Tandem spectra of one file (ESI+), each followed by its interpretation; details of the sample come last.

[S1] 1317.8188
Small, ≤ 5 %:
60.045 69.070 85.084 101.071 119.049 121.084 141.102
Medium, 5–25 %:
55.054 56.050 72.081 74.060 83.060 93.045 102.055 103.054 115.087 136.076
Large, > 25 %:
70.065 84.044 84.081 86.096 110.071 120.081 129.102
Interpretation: Small ions: 136.076 C8H10NO+, 129.102 C6H13N2O+, 120.081 C8H10N+, 115.087 C5H11N2O+, 110.071 C5H8N3+, 103.054 C8H7+, 102.055 C4H8NO2+, 93.045 C5H5N2+, 86.096 C5H12N+, 84.081 C5H10N+, 84.044 C4H6NO+, 83.060 C4H7N2+, 74.060 C3H8NO+, 72.081 C4H10N+, 70.065 C4H8N+, 56.050 C3H6N+, 55.054 C4H7+. Formula: undetermined. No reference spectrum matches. RT 5.0 min.

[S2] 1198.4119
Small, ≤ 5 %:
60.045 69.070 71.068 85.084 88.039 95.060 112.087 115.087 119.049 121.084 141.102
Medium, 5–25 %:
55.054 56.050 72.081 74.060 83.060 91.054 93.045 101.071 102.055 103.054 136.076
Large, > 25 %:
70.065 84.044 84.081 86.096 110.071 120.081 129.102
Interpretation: Small ions: 136.076 C8H10NO+, 129.102 C6H13N2O+, 120.081 C8H10N+, 110.071 C5H8N3+, 103.054 C8H7+, 102.055 C4H8NO2+, 101.071 C4H9N2O+, 93.045 C5H5N2+, 91.054 C7H7+, 86.096 C5H12N+, 84.081 C5H10N+, 84.044 C4H6NO+, 83.060 C4H7N2+, 74.060 C3H8NO+, 72.081 C4H10N+, 70.065 C4H8N+, 56.050 C3H6N+, 55.054 C4H7+. Formula: undetermined. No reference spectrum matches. RT 5.0 min.

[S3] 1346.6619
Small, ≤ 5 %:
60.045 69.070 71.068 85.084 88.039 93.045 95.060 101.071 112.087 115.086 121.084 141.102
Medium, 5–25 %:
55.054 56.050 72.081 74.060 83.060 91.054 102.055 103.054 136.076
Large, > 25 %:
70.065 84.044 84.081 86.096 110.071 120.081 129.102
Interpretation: Small ions: 136.076 C8H10NO+, 129.102 C6H13N2O+, 120.081 C8H10N+, 110.071 C5H8N3+, 103.054 C8H7+, 102.055 C4H8NO2+, 91.054 C7H7+, 86.096 C5H12N+, 84.081 C5H10N+, 84.044 C4H6NO+, 83.060 C4H7N2+, 74.060 C3H8NO+, 72.081 C4H10N+, 70.065 C4H8N+, 56.050 C3H6N+, 55.054 C4H7+. Formula: undetermined. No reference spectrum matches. RT 5.0 min.

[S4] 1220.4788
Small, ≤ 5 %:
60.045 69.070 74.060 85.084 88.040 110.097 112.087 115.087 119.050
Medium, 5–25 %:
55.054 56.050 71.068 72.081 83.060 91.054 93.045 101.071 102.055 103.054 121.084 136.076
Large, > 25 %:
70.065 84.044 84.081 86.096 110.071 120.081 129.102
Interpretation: Small ions: 136.076 C8H10NO+, 129.102 C6H13N2O+, 120.081 C8H10N+, 110.071 C5H8N3+, 103.054 C8H7+, 102.055 C4H8NO2+, 101.071 C4H9N2O+, 93.045 C5H5N2+, 91.054 C7H7+, 86.096 C5H12N+, 84.081 C5H10N+, 84.044 C4H6NO+, 83.060 C4H7N2+, 72.081 C4H10N+, 70.065 C4H8N+, 56.050 C3H6N+, 55.054 C4H7+. Formula: undetermined. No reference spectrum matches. RT 5.1 min.

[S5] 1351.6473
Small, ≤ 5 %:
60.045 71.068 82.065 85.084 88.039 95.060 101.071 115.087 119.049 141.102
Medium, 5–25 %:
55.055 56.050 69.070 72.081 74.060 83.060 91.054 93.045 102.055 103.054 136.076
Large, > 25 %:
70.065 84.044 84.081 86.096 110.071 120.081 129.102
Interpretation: Small ions: 136.076 C8H10NO+, 129.102 C6H13N2O+, 120.081 C8H10N+, 110.071 C5H8N3+, 103.054 C8H7+, 102.055 C4H8NO2+, 93.045 C5H5N2+, 91.054 C7H7+, 86.096 C5H12N+, 84.081 C5H10N+, 84.044 C4H6NO+, 83.060 C4H7N2+, 74.060 C3H8NO+, 72.081 C4H10N+, 70.065 C4H8N+, 69.070 C5H9+, 56.050 C3H6N+, 55.055 C4H7+. Formula: undetermined. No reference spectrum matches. RT 5.1 min.

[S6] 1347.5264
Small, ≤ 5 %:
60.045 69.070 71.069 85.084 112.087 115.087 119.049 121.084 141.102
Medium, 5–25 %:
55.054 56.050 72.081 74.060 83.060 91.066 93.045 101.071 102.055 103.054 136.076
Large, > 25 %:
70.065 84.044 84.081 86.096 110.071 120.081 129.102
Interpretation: Small ions: 136.076 C8H10NO+, 129.102 C6H13N2O+, 120.081 C8H10N+, 110.071 C5H8N3+, 103.054 C8H7+, 102.055 C4H8NO2+, 101.071 C4H9N2O+, 93.045 C5H5N2+, 86.096 C5H12N+, 84.081 C5H10N+, 84.044 C4H6NO+, 83.060 C4H7N2+, 74.060 C3H8NO+, 72.081 C4H10N+, 70.065 C4H8N+, 56.050 C3H6N+, 55.054 C4H7+. Formula: undetermined. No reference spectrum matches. RT 5.1 min.

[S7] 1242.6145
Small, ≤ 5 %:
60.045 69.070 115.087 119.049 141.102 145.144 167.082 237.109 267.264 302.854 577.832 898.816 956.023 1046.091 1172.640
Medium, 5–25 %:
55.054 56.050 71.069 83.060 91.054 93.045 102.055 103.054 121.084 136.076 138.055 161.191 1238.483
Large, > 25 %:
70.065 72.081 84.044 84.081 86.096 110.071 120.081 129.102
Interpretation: Small ions: 138.055 C7H8NO2+, 136.076 C8H10NO+, 129.102 C6H13N2O+, 120.081 C8H10N+, 110.071 C5H8N3+, 103.054 C8H7+, 102.055 C4H8NO2+, 93.045 C5H5N2+, 91.054 C7H7+, 86.096 C5H12N+, 84.081 C5H10N+, 84.044 C4H6NO+, 83.060 C4H7N2+, 72.081 C4H10N+, 70.065 C4H8N+, 56.050 C3H6N+, 55.054 C4H7+. Formula: undetermined. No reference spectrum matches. RT 5.1 min.

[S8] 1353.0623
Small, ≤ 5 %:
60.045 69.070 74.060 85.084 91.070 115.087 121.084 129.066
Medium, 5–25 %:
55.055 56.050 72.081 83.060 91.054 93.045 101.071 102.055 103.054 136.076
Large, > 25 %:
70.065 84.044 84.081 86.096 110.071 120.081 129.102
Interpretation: Small ions: 136.076 C8H10NO+, 129.102 C6H13N2O+, 120.081 C8H10N+, 110.071 C5H8N3+, 103.054 C8H7+, 102.055 C4H8NO2+, 101.071 C4H9N2O+, 93.045 C5H5N2+, 91.054 C7H7+, 86.096 C5H12N+, 84.081 C5H10N+, 84.044 C4H6NO+, 83.060 C4H7N2+, 72.081 C4H10N+, 70.065 C4H8N+, 56.050 C3H6N+, 55.055 C4H7+. Formula: undetermined. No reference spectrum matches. RT 5.1 min.

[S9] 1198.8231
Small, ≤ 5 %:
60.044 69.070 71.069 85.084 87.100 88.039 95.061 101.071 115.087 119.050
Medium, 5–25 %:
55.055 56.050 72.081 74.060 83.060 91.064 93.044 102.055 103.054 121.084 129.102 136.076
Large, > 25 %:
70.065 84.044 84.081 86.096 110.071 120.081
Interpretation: Small ions: 136.076 C8H10NO+, 129.102 C6H13N2O+, 120.081 C8H10N+, 110.071 C5H8N3+, 103.054 C8H7+, 102.055 C4H8NO2+, 93.044 C5H5N2+, 86.096 C5H12N+, 84.081 C5H10N+, 84.044 C4H6NO+, 83.060 C4H7N2+, 74.060 C3H8NO+, 72.081 C4H10N+, 70.065 C4H8N+, 56.050 C3H6N+, 55.055 C4H7+. Formula: undetermined. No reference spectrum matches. RT 5.1 min.

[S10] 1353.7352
Small, ≤ 5 %:
69.070 [C5H9+] 71.068 85.084 87.100 88.039 95.060 [C5H7N2+] 111.075 112.087 [C5H10N3+] 119.049 139.086 141.102
Medium, 5–25 %:
55.054 [C4H7+] 56.050 [C3H6N+] 72.081 [C4H10N+] 74.060 [C3H8NO+] 83.060 [C4H7N2+] 91.054 [C7H7+] 91.070 93.045 [C5H5N2+] 101.071 [C4H9N2O+] 102.055 [C4H8NO2+] 103.054 [C8H7+] 115.087 [C5H11N2O+] 136.076 [C8H10NO+]
Large, > 25 %:
70.065 [C4H8N+] 84.044 [C4H6NO+] 84.081 [C5H10N+] 86.096 [C5H12N+] 110.071 [C5H8N3+] 120.081 [C8H10N+] 129.102 [C6H13N2O+]
Interpretation: Tentative composition C66H102KN14O14+. This ion alone may not settle the call. Confidence 0.54. RT 5.1 min.

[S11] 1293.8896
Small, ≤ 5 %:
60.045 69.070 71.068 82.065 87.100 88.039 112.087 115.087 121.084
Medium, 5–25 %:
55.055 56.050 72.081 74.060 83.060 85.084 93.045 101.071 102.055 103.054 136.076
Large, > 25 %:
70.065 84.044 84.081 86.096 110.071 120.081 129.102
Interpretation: Small ions: 136.076 C8H10NO+, 129.102 C6H13N2O+, 120.081 C8H10N+, 110.071 C5H8N3+, 103.054 C8H7+, 102.055 C4H8NO2+, 101.071 C4H9N2O+, 93.045 C5H5N2+, 86.096 C5H12N+, 84.081 C5H10N+, 84.044 C4H6NO+, 83.060 C4H7N2+, 74.060 C3H8NO+, 72.081 C4H10N+, 70.065 C4H8N+, 56.050 C3H6N+, 55.055 C4H7+. Formula: undetermined. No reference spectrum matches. RT 5.1 min.

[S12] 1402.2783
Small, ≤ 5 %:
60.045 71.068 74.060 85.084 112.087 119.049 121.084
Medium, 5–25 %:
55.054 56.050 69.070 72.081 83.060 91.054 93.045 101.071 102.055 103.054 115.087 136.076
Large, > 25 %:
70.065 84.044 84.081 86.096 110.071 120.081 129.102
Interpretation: Small ions: 136.076 C8H10NO+, 129.102 C6H13N2O+, 120.081 C8H10N+, 115.087 C5H11N2O+, 110.071 C5H8N3+, 103.054 C8H7+, 102.055 C4H8NO2+, 101.071 C4H9N2O+, 93.045 C5H5N2+, 91.054 C7H7+, 86.096 C5H12N+, 84.081 C5H10N+, 84.044 C4H6NO+, 83.060 C4H7N2+, 72.081 C4H10N+, 70.065 C4H8N+, 69.070 C5H9+, 56.050 C3H6N+, 55.054 C4H7+. Formula: undetermined. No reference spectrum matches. RT 5.1 min.

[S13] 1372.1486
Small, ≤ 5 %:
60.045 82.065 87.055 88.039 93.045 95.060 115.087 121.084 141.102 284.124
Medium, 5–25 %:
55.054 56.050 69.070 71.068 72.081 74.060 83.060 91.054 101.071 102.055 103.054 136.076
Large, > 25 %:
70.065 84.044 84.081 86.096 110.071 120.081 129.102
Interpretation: Small ions: 136.076 C8H10NO+, 129.102 C6H13N2O+, 120.081 C8H10N+, 110.071 C5H8N3+, 103.054 C8H7+, 102.055 C4H8NO2+, 101.071 C4H9N2O+, 91.054 C7H7+, 86.096 C5H12N+, 84.081 C5H10N+, 84.044 C4H6NO+, 83.060 C4H7N2+, 74.060 C3H8NO+, 72.081 C4H10N+, 70.065 C4H8N+, 69.070 C5H9+, 56.050 C3H6N+, 55.054 C4H7+. Formula: undetermined. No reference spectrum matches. RT 5.1 min.

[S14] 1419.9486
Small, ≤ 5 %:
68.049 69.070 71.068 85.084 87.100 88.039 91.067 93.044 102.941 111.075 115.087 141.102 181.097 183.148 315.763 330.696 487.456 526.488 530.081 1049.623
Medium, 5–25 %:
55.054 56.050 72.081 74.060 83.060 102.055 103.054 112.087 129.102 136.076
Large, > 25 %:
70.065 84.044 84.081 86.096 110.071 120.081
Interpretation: Small ions: 136.076 C8H10NO+, 129.102 C6H13N2O+, 120.081 C8H10N+, 112.087 C5H10N3+, 110.071 C5H8N3+, 103.054 C8H7+, 102.055 C4H8NO2+, 86.096 C5H12N+, 84.081 C5H10N+, 84.044 C4H6NO+, 83.060 C4H7N2+, 74.060 C3H8NO+, 72.081 C4H10N+, 70.065 C4H8N+, 56.050 C3H6N+, 55.054 C4H7+. Formula: undetermined. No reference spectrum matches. RT 5.1 min.

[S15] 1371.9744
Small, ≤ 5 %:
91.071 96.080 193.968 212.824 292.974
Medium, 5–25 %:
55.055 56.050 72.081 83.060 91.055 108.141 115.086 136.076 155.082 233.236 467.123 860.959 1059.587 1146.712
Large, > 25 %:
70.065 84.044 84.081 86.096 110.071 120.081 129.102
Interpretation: Small ions: 155.082 C7H11N2O2+, 136.076 C8H10NO+, 129.102 C6H13N2O+, 120.081 C8H10N+, 115.086 C5H11N2O+, 110.071 C5H8N3+, 91.055 C7H7+, 86.096 C5H12N+, 84.081 C5H10N+, 84.044 C4H6NO+, 83.060 C4H7N2+, 72.081 C4H10N+, 70.065 C4H8N+, 56.050 C3H6N+, 55.055 C4H7+. Formula: undetermined. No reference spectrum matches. RT 5.1 min.

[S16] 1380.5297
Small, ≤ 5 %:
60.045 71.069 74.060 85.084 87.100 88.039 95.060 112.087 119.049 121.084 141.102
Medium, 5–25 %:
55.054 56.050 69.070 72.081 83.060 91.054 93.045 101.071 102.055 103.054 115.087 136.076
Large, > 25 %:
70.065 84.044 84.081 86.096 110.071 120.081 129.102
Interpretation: Small ions: 136.076 C8H10NO+, 129.102 C6H13N2O+, 120.081 C8H10N+, 115.087 C5H11N2O+, 110.071 C5H8N3+, 103.054 C8H7+, 102.055 C4H8NO2+, 101.071 C4H9N2O+, 93.045 C5H5N2+, 91.054 C7H7+, 86.096 C5H12N+, 84.081 C5H10N+, 84.044 C4H6NO+, 83.060 C4H7N2+, 72.081 C4H10N+, 70.065 C4H8N+, 69.070 C5H9+, 56.050 C3H6N+, 55.054 C4H7+. Formula: undetermined. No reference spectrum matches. RT 5.1 min.

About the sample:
Organism or sample type: Mus musculus
Acquired on: Q Exactive
Extract: 70% methanol
Material: blood serum
Study: BAAT knockout mouse metabolome
Accession: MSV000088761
